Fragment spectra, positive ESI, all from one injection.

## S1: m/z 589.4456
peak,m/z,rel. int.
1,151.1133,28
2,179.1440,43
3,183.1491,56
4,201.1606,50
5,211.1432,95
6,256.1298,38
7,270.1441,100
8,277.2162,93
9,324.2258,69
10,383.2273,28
Ion formula C36H61O6+; adduct and structure open. This scan alone may not settle the call. Some main peaks are unassigned, so the spectrum may be mixed. Observed at 6.2 min.

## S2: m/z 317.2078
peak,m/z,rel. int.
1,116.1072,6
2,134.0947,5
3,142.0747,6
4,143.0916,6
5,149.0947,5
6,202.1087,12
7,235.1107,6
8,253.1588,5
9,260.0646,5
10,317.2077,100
Ion formula probably C18H30NaO3+. This scan alone may not settle the call. Observed at 6.2 min.

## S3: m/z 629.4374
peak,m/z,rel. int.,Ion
1,207.0986,10,C10H16NaO3+
2,317.2080,100,C18H30NaO3+
3,318.2108,19,
4,319.2114,3,
Ion formula probably C36H62NaO7+. Another ion of the same compound would help confirm this. Observed at 6.2 min.

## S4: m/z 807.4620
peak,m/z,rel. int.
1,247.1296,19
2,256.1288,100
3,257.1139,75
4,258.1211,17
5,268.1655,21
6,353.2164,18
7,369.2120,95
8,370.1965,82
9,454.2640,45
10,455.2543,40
No formula scored well. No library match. Observed at 6.2 min.

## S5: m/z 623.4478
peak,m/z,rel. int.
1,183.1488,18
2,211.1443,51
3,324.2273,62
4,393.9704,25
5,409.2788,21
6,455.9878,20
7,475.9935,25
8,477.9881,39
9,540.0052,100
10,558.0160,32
Ion formula probably C32H59N6O6+. Observed at 6.3 min.

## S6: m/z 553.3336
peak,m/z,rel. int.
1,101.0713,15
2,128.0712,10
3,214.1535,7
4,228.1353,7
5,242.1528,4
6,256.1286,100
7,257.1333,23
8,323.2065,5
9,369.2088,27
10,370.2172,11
Small ions: 128.0712 C6H10NO2+, 101.0713 C4H9N2O+. No formula scored well. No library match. Observed at 6.3 min.

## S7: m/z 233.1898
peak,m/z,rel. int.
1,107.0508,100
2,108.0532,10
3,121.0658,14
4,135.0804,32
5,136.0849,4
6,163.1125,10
Ion formula probably C16H25O+. This scan alone may not settle the call. Some main peaks are unassigned, so the spectrum may be mixed. Observed at 6.3 min.

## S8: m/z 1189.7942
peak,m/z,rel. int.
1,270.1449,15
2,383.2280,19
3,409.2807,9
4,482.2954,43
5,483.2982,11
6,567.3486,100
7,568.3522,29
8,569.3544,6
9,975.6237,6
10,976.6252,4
Ion formula probably C59H105N12O13+. Some main peaks are unassigned, so the spectrum may be mixed. Observed at 6.4 min.

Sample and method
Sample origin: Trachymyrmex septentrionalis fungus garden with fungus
MS platform: maXis
Sample: material: fungus garden; strain: JKS1884; method: C18 reverse phase, ESI positive, maXis Q-TOF; extract: dichloromethane-methanol 2:1
Project: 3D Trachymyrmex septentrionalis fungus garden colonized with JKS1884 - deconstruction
